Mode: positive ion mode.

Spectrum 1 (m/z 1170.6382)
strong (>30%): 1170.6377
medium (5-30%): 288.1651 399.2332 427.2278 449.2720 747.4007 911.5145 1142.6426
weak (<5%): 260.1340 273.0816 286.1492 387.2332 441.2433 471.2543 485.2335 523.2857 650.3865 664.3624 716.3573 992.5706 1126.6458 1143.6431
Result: Mass differences fit CO to 1142.6426. Eluted at 475 s.

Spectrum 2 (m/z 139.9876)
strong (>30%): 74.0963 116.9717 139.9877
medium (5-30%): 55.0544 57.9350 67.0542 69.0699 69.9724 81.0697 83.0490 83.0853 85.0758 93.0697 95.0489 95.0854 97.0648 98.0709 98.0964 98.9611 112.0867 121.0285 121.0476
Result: Unknown. Eluted at 483 s.

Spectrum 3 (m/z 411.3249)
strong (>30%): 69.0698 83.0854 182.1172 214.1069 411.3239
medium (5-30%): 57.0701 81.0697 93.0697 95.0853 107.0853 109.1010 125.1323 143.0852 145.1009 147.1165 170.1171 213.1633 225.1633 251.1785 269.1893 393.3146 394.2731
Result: Ion formula C28H43O2+; adduct and structure open. This scan alone may not settle the call. Eluted at 486 s.
Peak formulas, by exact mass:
  57.0701: C4H9+
  69.0698: C5H9+
  81.0697: C6H9+
  83.0854: C6H11+
  93.0697: C7H9+
  95.0853: C7H11+
  107.0853: C8H11+
  109.1010: C8H13+
  125.1323: C9H17+
  143.0852: C11H11+
  145.1009: C11H13+
  213.1633: C16H21+
  225.1633: C17H21+
  251.1785: C19H23+
  269.1893: C19H25O+
  393.3146: C28H41O+ loss of H2O
  411.3239: C28H43O2+ (precursor)

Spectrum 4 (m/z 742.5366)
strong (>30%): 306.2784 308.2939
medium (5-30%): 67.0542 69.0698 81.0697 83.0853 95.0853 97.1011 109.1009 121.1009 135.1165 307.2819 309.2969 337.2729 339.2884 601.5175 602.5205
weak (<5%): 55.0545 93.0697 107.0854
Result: Tentatively LNAPE 18:1/N-18:2, CCCCCC=CCC=CCCCCCCCC(=O)NCCOP(=O)(O)OCC(O)COC(=O)CCCCCCCC=CCCCCCCCC or a related isomer (C41H76NO8P, [M+H]+). Class: Glycerophospholipids. Eluted at 468 s.
Peak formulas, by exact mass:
  55.0545: C4H7+
  67.0542: C5H7+
  69.0698: C5H9+
  81.0697: C6H9+
  83.0853: C6H11+
  93.0697: C7H9+
  95.0853: C7H11+
  97.1011: C7H13+
  107.0854: C8H11+
  109.1009: C8H13+
  135.1165: C10H15+
  306.2784: C20H36NO+
  308.2939: C20H38NO+
  337.2729: C21H37O3+
  339.2884: C21H39O3+
  601.5175: C39H69O4+
Chance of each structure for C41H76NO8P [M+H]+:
  0.56 LNAPE 18:1/N-18:2, CCCCCC=CCC=CCCCCCCCC(=O)NCCOP(=O)(O)OCC(O)COC(=O)CCCCCCCC=CCCCCCCCC
  0.44 not listed

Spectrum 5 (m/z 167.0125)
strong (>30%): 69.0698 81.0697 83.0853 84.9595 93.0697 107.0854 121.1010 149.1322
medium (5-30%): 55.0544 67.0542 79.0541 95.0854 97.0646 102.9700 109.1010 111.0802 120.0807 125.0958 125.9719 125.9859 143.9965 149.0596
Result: Low-mass fragments fit 55.0544 C4H7+. Eluted at 485 s.

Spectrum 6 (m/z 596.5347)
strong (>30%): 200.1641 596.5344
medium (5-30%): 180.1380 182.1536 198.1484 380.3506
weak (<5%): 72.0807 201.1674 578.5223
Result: Ranked ion formulas (unconfirmed): C35H70N3O4+ (score 0.33, explains 92%). Eluted at 469 s.

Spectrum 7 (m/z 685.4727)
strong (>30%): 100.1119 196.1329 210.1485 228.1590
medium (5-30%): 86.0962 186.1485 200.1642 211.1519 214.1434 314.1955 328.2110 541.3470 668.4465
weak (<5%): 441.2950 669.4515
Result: C35H65N4O9+; most likely C35H61N3O9 as [M+NH4]+. No structure assigned. Class: Peptidomimetics. Eluted at 473 s.
Peak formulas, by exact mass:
  86.0962: C5H12N+
  100.1119: C6H14N+
  186.1485: C10H20NO2+
  196.1329: C11H18NO2+
  200.1642: C11H22NO2+
  210.1485: C12H20NO2+
  214.1434: C11H20NO3+
  228.1590: C12H22NO3+
  314.1955: C16H28NO5+
  328.2110: C17H30NO5+
  441.2950: C23H41N2O6+
  541.3470: C28H49N2O8+
  668.4465: C35H62N3O9+ loss of NH3
Chance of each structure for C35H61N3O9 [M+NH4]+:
  0.10 Enniatin A1, CCC(C)C1C(=O)OC(C(C)C)C(=O)N(C)C(C(C)CC)C(=O)OC(C(C)C)C(=O)N(C)C(C(C)C)C(=O)OC(C(C)C)C(=O)N1C
  0.03 CCC(C)C1C(=O)OC(C(C)C)C(=O)N(C)C(CC(C)C)C(=O)OC(C(C)C)C(=O)N(C)C(C(C)C)C(=O)OC(C(C)C)C(=O)N1C
  0.87 not listed

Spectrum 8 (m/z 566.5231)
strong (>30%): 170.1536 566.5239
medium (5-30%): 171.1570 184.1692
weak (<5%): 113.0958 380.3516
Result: C34H68N3O3+; most likely C34H67N3O3 as [M+H]+. No structure assigned. Class: Fatty Acyls. Eluted at 474 s.
Peak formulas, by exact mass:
  113.0958: C7H13O+
  170.1536: C10H20NO+
  184.1692: C11H22NO+
  380.3516: C24H46NO2+
  566.5239: C34H68N3O3+ (precursor)

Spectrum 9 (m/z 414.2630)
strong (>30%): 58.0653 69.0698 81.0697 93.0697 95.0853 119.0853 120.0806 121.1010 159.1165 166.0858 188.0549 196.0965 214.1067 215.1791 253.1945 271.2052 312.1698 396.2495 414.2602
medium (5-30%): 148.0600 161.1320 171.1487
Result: Low-mass fragments fit 171.1487 C9H19N2O+, 161.1320 C12H17+, 159.1165 C12H15+, 148.0600 C5H10NO4+, 120.0806 C8H10N+, 119.0853 C9H11+, 95.0853 C7H11+, 93.0697 C7H9+, 81.0697 C6H9+, 69.0698 C5H9+, 58.0653 C3H8N+. Commonly read as 120.0806 (phenylalanine immonium), though other structures fit. Eluted at 468 s.

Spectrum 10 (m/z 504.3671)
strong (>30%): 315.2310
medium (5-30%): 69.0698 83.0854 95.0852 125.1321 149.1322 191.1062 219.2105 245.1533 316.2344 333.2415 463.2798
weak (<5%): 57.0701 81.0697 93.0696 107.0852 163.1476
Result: C30H50NO5+; most likely C30H46O5 as [M+NH4]+. No structure assigned. Eluted at 478 s.
Peak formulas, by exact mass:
  57.0701: C4H9+
  69.0698: C5H9+
  81.0697: C6H9+
  83.0854: C6H11+
  93.0696: C7H9+
  95.0852: C7H11+
  107.0852: C8H11+
  125.1321: C9H17+
  149.1322: C11H17+
  163.1476: C12H19+
  191.1062: C12H15O2+
  219.2105: C16H27+
  245.1533: C16H21O2+
  315.2310: C21H31O2+
  333.2415: C21H33O3+

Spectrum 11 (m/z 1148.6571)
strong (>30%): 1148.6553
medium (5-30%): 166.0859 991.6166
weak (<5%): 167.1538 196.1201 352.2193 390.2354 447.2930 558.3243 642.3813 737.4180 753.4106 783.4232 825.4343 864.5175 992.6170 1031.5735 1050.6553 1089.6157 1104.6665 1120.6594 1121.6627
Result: Best ion formula, uncertain: C57H91N9NaO14+. Class: Peptidomimetics. Eluted at 475 s.
Peak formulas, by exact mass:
  166.0859: C9H12NO2+
  167.1538: C10H19N2+
  196.1201: C10H16N2O2+•
  1031.5735: C52H80N8NaO12+
  1089.6157: C55H86N8NaO13+ loss of C2H5NO
  1104.6665: C56H91N9NaO12+ loss of CO2
  1120.6594: C56H91N9NaO13+ loss of CO
  1148.6553: C57H91N9NaO14+ (precursor)

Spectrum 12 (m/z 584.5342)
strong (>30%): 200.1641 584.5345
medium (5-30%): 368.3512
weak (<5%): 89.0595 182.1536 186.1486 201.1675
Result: Ranked ion formulas (unconfirmed): C34H70N3O4+ (score 0.17, explains 94%). Eluted at 481 s.

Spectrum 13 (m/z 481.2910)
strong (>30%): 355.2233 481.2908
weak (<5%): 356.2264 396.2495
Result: C28H42NaO5+; most likely C28H42O5 as [M+Na]+. No structure assigned. Class: Prenol lipids. Eluted at 487 s.
Peak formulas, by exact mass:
  355.2233: C21H32NaO3+
  481.2908: C28H42NaO5+ (precursor)
Chance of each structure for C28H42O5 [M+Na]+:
  0.30 Chaxine B, CC(C)C(C)C=CC(C)C1CCC2C(=CC(=O)OC3(C)CCC(O)CC3=O)C(=O)CCC21C
  0.05 CC(C)C(C)C=CC(C)C1CCC2C(=CC(=O)OC3CCC(C)(O)C(=O)C3)C(=O)CCC21C
  0.65 not listed

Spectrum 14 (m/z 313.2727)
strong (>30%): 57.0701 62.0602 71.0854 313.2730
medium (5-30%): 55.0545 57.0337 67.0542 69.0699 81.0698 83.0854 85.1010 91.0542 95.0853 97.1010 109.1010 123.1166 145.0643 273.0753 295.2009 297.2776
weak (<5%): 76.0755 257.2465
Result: Ion formula C19H37O3+; adduct and structure open. Class: Glycerolipids. Eluted at 471 s.
Peak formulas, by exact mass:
  55.0545: C4H7+
  57.0337: C3H5O+
  57.0701: C4H9+
  67.0542: C5H7+
  69.0699: C5H9+
  71.0854: C5H11+
  81.0698: C6H9+
  83.0854: C6H11+
  85.1010: C6H13+
  91.0542: C7H7+
  95.0853: C7H11+
  97.1010: C7H13+
  109.1010: C8H13+
  123.1166: C9H15+
  257.2465: C16H33O2+ loss of C3H4O
  313.2730: C19H37O3+ (precursor)

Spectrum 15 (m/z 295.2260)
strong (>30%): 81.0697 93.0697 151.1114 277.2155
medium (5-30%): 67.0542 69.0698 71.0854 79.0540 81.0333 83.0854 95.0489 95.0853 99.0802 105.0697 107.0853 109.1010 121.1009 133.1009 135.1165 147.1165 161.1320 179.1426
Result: Tentatively the lipid FA 18:3;O (C18H30O3, [M+H]+). Eluted at 484 s.
Peak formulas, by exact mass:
  67.0542: C5H7+
  69.0698: C5H9+
  71.0854: C5H11+
  79.0540: C6H7+
  81.0333: C5H5O+
  81.0697: C6H9+
  83.0854: C6H11+
  93.0697: C7H9+
  95.0489: C6H7O+
  95.0853: C7H11+
  99.0802: C6H11O+
  105.0697: C8H9+
  107.0853: C8H11+
  109.1010: C8H13+
  135.1165: C10H15+
  151.1114: C10H15O+
  161.1320: C12H17+
  179.1426: C12H19O+
  277.2155: C18H29O2+ loss of H2O

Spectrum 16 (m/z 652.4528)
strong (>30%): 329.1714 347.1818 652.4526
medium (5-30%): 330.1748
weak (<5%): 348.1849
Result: Ranked ion formulas (unconfirmed): C33H67NO9P+ (score 0.80, explains 100%). If right, neutral C33H66NO9P, [M+H]+. If C33H67NO9P+: main product ions: 347.1818 C13H32O8P+, 329.1714 C13H30O7P+. Eluted at 484 s.

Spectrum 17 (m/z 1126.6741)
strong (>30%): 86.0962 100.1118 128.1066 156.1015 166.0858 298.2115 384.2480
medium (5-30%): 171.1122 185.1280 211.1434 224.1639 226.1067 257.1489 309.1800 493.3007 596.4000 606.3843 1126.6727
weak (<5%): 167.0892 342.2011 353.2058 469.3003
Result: Tentatively SDZ 90-215, CCC(C)C1C(=O)N(C)C(C(C)CC)C(=O)NCC(=O)N(C)C(C(C)C)C(=O)NC(Cc2ccc(OC)cc2)C(=O)OC(C)C(=O)N2CCCCC2C(=O)N(C)C(C(C)C)C(=O)NC(C(C)C)C(=O)N(C)C(CC(=O)O)C(=O)N1C or a related isomer (C57H91N9O14, [M+H]+). Class: Peptidomimetics. Eluted at 477 s.
Peak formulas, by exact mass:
  86.0962: C5H12N+
  100.1118: C6H14N+
  128.1066: C7H14NO+
  156.1015: C8H14NO2+
  166.0858: C9H12NO2+
  171.1122: C8H15N2O2+
  185.1280: C9H17N2O2+
  211.1434: C11H19N2O2+
  224.1639: C13H22NO2+
  226.1067: C11H16NO4+
  257.1489: C12H21N2O4+
  298.2115: C15H28N3O3+
  309.1800: C16H25N2O4+
  342.2011: C16H28N3O5+
  353.2058: C18H29N2O5+
  384.2480: C19H34N3O5+
  1126.6727: C57H92N9O14+ (precursor)
Chance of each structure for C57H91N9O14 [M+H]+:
  0.39 SDZ 90-215, CCC(C)C1C(=O)N(C)C(C(C)CC)C(=O)NCC(=O)N(C)C(C(C)C)C(=O)NC(Cc2ccc(OC)cc2)C(=O)OC(C)C(=O)N2CCCCC2C(=O)N(C)C(C(C)C)C(=O)NC(C(C)C)C(=O)N(C)C(CC(=O)O)C(=O)N1C
  0.61 not listed

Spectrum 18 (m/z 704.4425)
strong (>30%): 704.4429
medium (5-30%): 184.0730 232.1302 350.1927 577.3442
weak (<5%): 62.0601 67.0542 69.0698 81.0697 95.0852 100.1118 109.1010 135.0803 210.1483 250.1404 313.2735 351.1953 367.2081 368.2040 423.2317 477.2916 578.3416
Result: Tentatively Enniatin A, CCC(C)C1C(=O)OC(C(C)C)C(=O)N(C)C(C(C)CC)C(=O)OC(C(C)C)C(=O)N(C)C(C(C)CC)C(=O)OC(C(C)C)C(=O)N1C or a related isomer (C36H63N3O9, [M+Na]+). Class: Peptidomimetics. Eluted at 487 s.
Peak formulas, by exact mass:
  62.0601: C2H8NO+
  67.0542: C5H7+
  69.0698: C5H9+
  81.0697: C6H9+
  95.0852: C7H11+
  100.1118: C6H14N+
  109.1010: C8H13+
  135.0803: C9H11O+
  184.0730: C10H11NNaO+
  210.1483: C12H20NO2+
  232.1302: C12H19NNaO2+
  250.1404: C12H21NNaO3+
  313.2735: C19H37O3+
  350.1927: C17H29NNaO5+
  367.2081: C18H32NaO6+
  368.2040: C17H31NNaO6+
  477.2916: C24H42N2NaO6+
  577.3442: C29H50N2NaO8+
  704.4429: C36H63N3NaO9+ (precursor)
Chance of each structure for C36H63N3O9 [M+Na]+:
  0.59 Enniatin A, CCC(C)C1C(=O)OC(C(C)C)C(=O)N(C)C(C(C)CC)C(=O)OC(C(C)C)C(=O)N(C)C(C(C)CC)C(=O)OC(C(C)C)C(=O)N1C
  0.08 Enniatin A2, CCC(C)C1C(=O)OC(C(C)C)C(=O)N(C)C(C(C)CC)C(=O)OC(C(C)C)C(=O)N(C)C(CC(C)C)C(=O)OC(C(C)C)C(=O)N1C
  0.06 Enniatin C, CC(C)CC1C(=O)OC(C(C)C)C(=O)N(C)C(CC(C)C)C(=O)OC(C(C)C)C(=O)N(C)C(CC(C)C)C(=O)OC(C(C)C)C(=O)N1C
  0.27 not listed

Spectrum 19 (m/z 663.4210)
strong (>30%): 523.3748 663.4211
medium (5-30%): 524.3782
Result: Best ion formula, uncertain: C39H60NaO7+. This ion alone may not settle the call. Eluted at 473 s.
Peak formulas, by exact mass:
  523.3748: C32H52NaO4+
  663.4211: C39H60NaO7+ (precursor)

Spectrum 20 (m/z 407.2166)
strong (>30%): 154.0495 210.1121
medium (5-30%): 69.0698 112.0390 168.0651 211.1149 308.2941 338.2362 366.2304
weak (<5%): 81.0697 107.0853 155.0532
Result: Low-mass fragments fit 168.0651 C8H10NO3+, 154.0495 C7H8NO3+, 112.0390 C5H6NO2+, 69.0698 C5H9+. Ranked ion formulas (unconfirmed): C21H31N2O6+ (score 0.31, explains 70%). Eluted at 485 s.

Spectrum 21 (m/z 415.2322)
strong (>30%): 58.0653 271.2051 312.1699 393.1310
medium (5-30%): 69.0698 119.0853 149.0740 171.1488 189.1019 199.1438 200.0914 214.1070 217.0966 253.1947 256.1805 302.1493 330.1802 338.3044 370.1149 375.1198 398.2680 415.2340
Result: Tentatively Tentoxin, CC(C)CC1NC(=O)C(C)N(C)C(=O)CNC(=O)C(=Cc2ccccc2)N(C)C1=O or a related isomer (C22H30N4O4, [M+H]+). Eluted at 486 s.
Peak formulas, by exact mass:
  58.0653: C3H8N+
  69.0698: C5H9+
  119.0853: C9H11+
  171.1488: C9H19N2O+
  189.1019: C11H13N2O+
  199.1438: C10H19N2O2+
  200.0914: C9H14NO4+
  214.1070: C10H16NO4+
  217.0966: C12H13N2O2+
  253.1947: C19H25+
  256.1805: C16H22N3+
  271.2051: C19H27O+
  302.1493: C16H20N3O3+
  312.1699: C18H22N3O2+
  330.1802: C18H24N3O3+ loss of C4H7NO
  415.2340: C22H31N4O4+ (precursor)
Chance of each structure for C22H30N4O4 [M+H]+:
  0.65 Tentoxin, CC(C)CC1NC(=O)C(C)N(C)C(=O)CNC(=O)C(=Cc2ccccc2)N(C)C1=O
  0.03 CC(C)CC1NC(=O)C(=Cc2ccccc2)N(C)C(=O)CNC(=O)C(C)N(C)C1=O
  0.32 not listed

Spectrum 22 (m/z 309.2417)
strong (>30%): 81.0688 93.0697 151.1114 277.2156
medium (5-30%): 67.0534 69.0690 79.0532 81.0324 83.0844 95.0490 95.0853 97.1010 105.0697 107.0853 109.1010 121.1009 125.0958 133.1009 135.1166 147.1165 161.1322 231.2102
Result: Probably FA 18:3;O methyl ester, C19H32O3, as [M+H]+. Eluted at 471 s.
Peak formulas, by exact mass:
  67.0534: C5H7+
  69.0690: C5H9+
  79.0532: C6H7+
  81.0324: C5H5O+
  81.0688: C6H9+
  83.0844: C6H11+
  93.0697: C7H9+
  95.0490: C6H7O+
  95.0853: C7H11+
  97.1010: C7H13+
  105.0697: C8H9+
  107.0853: C8H11+
  109.1010: C8H13+
  125.0958: C8H13O+
  135.1166: C10H15+
  151.1114: C10H15O+
  161.1322: C12H17+
  231.2102: C17H27+ loss of C2H6O3
  277.2156: C18H29O2+ loss of CH4O

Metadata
Source: Alternaria
Instrument: Q Exactive
Method: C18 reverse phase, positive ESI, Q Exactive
Material: fungal culture extract
Time: 3 weeks
Extract: ethyl acetate
Dataset: Chemical and Genetic Fungal Diversity
